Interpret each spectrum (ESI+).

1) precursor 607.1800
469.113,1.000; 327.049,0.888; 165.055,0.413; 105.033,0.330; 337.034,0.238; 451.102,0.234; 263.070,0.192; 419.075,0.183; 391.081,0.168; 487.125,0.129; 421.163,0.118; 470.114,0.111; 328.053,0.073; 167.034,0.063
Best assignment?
Candidate ion formulas, none certain: C32H31O12+ 0.62. If right, neutral C32H30O12, [M+H]+. Assuming C32H31O12+: main product ions: 487.125 C24H23O11+, 469.113 C24H21O10+, 451.102 C24H19O9+, 421.163 C25H25O6+, 419.075 C23H15O8+, 391.081 C22H15O7+, 327.049 C17H11O7+, 263.070 C17H11O3+, 167.034 C8H7O4+, 165.055 C9H9O3+, 105.033 C7H5O+. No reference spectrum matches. Elutes at 574 s.

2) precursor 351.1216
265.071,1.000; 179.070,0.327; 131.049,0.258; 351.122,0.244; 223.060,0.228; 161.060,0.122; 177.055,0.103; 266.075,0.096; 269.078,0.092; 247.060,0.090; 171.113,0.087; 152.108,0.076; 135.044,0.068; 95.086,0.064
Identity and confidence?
Ion formula probably C21H19O5+. Possibly formed in the source. Elutes at 580 s.
Peaks:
95.086 = C7H11+
131.049 = C9H7O+
135.044 = C8H7O2+
161.060 = C10H9O2+
177.055 = C10H9O3+
179.070 = C10H11O3+
223.060 = C11H11O5+
247.060 = C13H11O5+
351.122 = C21H19O5+ precursor

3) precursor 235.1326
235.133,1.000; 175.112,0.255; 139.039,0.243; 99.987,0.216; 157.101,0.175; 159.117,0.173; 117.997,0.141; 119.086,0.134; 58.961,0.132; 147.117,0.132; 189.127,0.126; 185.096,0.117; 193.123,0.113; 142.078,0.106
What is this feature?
C14H19O3+; most likely C14H18O3 as [M+H]+. No structure assigned. Elutes at 584 s.
Structure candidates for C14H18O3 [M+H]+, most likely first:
0.28 Phomenin B, CC=C(C)C=C(C)c1cc(OC)c(C)c(=O)o1
0.14 CC=C(C)C=C(C)c1oc(=O)cc(OC)c1C
0.04 CCC=C(C)C=Cc1cc(OC)c(C)c(=O)o1
0.54 none of these
Peaks:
119.086 = C9H11+
139.039 = C7H7O3+ (C7H12 lost)
142.078 = C11H10+•
147.117 = C11H15+ (C3H4O3 lost)
157.101 = C12H13+ (C2H6O3 lost)
159.117 = C12H15+ (C2H4O3 lost)
175.112 = C12H15O+ (C2H4O2 lost)
185.096 = C13H13O+ (CH6O2 lost)
189.127 = C13H17O+ (CH2O2 lost)
193.123 = C12H17O2+ (C2H2O lost)
235.133 = C14H19O3+ precursor

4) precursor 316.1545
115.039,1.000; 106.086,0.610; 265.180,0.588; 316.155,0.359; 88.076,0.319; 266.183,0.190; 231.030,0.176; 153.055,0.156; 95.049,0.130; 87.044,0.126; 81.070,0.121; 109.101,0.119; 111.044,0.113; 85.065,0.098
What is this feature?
Ion formula probably C18H22NO4+. Elutes at 584 s.
Peaks:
81.070 = C6H9+
85.065 = C5H9O+
87.044 = C4H7O2+
88.076 = C4H10NO+
95.049 = C6H7O+
106.086 = C4H12NO2+
109.101 = C8H13+
111.044 = C6H7O2+
115.039 = C5H7O3+
153.055 = C8H9O3+
316.155 = C18H22NO4+ precursor

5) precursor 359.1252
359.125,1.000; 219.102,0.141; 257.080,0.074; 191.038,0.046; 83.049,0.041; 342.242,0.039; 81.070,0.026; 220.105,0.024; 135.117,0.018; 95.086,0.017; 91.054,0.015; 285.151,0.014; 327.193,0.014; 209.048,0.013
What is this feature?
Fragments with one fitting formula: 135.117 C10H15+, 95.086 C7H11+, 91.054 C7H7+, 81.070 C6H9+. No formula scored well. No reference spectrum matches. Elutes at 585 s.

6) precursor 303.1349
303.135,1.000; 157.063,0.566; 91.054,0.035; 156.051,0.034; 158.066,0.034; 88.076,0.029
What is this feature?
Fragments with one fitting formula: 91.054 C7H7+, 88.076 C4H10NO+. No formula scored well. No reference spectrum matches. Elutes at 588 s.

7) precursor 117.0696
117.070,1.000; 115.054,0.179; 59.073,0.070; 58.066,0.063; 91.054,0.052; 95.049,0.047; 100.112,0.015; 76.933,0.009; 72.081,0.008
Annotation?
The ion is C9H9+. Elutes at 590 s.

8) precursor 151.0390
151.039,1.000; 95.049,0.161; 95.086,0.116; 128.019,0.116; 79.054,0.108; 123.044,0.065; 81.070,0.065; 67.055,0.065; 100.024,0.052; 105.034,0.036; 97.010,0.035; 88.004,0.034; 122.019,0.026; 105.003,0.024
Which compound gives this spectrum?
Ion formula probably C8H7O3+. Elutes at 592 s.

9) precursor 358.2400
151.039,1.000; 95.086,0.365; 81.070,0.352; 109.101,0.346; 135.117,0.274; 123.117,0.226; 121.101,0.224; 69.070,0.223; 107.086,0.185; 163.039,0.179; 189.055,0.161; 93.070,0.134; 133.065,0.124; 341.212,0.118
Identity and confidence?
C22H32NO3+; most likely C22H28O3 as [M+NH4]+. No structure assigned. Class: Prenol lipids. Elutes at 592 s.
Structure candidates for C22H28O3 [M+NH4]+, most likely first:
0.29 Piperochromenoic acid, CC(C)=CCCC(C)=CCCC1(C)C=Cc2cc(C(=O)O)ccc2O1
0.04 Gaudichaudianic Acid, CC(C)=CCCC1(C)C=Cc2cc(C(=O)O)cc(CC=C(C)C)c2O1
0.67 none of these
Peaks:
69.070 = C5H9+
81.070 = C6H9+
93.070 = C7H9+
95.086 = C7H11+
107.086 = C8H11+
109.101 = C8H13+
121.101 = C9H13+
123.117 = C9H15+
133.065 = C9H9O+
135.117 = C10H15+
151.039 = C8H7O3+
163.039 = C9H7O3+
189.055 = C11H9O3+
341.212 = C22H29O3+ (NH3 lost)

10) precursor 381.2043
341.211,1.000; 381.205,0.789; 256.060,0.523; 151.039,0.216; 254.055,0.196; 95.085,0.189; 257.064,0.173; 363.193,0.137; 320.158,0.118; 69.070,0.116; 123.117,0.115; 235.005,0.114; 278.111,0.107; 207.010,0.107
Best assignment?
Tentatively CC(C)=CCCC(C)=CCC(O)C(C)=CCc1cc(C(=O)O)ccc1O (C22H30O4, [M+Na]+). Class: Prenol lipids. Another ion of the same compound would help confirm this. Elutes at 592 s.
Peaks:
69.070 = C5H9+
95.085 = C7H11+
123.117 = C9H15+
151.039 = C8H7O3+
254.055 = C13H11NaO4+•
341.211 = C22H29O3+ (HNaO lost)
363.193 = C22H28NaO3+ (H2O lost)
381.205 = C22H30NaO4+ precursor

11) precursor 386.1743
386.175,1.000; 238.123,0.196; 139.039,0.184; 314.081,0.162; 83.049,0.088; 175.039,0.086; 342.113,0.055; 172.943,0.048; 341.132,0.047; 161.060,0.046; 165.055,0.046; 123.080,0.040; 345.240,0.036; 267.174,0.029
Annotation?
Fragments with one fitting formula: 83.049 C5H7O+. Candidate ion formulas, none certain: C25H24NO3+ 0.44; C17H28N3O5S+ 0.11. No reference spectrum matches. Elutes at 597 s.

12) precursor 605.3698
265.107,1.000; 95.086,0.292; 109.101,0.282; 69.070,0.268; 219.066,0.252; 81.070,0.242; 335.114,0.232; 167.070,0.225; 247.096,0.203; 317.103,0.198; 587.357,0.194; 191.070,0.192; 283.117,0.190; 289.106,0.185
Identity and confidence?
Precursor loses H2O to 587.357. Candidate ion formulas, none certain: C34H53O9+ 0.80. If right, neutral C34H52O9, [M+H]+. Assuming C34H53O9+: fragments: 587.357 C34H51O8+, 335.114 C17H19O7+, 317.103 C17H17O6+, 289.106 C16H17O5+, 283.117 C14H19O6+, 265.107 C14H17O5+, 247.096 C14H15O4+, 219.066 C12H11O4+, 191.070 C11H11O3+, 167.070 C9H11O3+, 109.101 C8H13+, 95.086 C7H11+, 81.070 C6H9+, 69.070 C5H9+. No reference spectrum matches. Elutes at 597 s.

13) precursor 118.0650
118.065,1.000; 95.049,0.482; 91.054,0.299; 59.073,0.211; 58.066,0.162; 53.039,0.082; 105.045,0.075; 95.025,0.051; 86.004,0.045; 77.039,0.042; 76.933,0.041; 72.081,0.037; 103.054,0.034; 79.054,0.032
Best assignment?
Ion formula probably C8H8N+. Elutes at 602 s.

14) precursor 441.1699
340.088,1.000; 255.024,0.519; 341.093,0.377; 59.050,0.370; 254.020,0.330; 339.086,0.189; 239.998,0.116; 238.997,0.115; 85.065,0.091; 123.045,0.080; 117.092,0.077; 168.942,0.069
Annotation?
Fragments with one fitting formula: 123.045 C7H7O2+, 117.092 C6H13O2+, 85.065 C5H9O+, 59.050 C3H7O+. No formula scored well. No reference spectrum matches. Elutes at 605 s.

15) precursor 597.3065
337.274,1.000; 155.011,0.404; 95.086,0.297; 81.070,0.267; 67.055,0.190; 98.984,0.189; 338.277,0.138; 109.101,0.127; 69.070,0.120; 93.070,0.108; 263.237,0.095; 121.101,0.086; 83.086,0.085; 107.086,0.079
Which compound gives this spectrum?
Tentatively the lipid LPI 18:2 (C27H49O12P, [M+H]+). Elutes at 607 s.
Peaks:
67.055 = C5H7+
69.070 = C5H9+
81.070 = C6H9+
83.086 = C6H11+
93.070 = C7H9+
95.086 = C7H11+
98.984 = H4O4P+
107.086 = C8H11+
109.101 = C8H13+
121.101 = C9H13+
155.011 = C3H8O5P+
263.237 = C18H31O+
337.274 = C21H37O3+

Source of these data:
Instrument: Q-Exactive plus
Sample metadata: dose: concentration level 1; run type: standard; method: MS1 resolution 17K, TOP8; material: NIH standard mixture
Project: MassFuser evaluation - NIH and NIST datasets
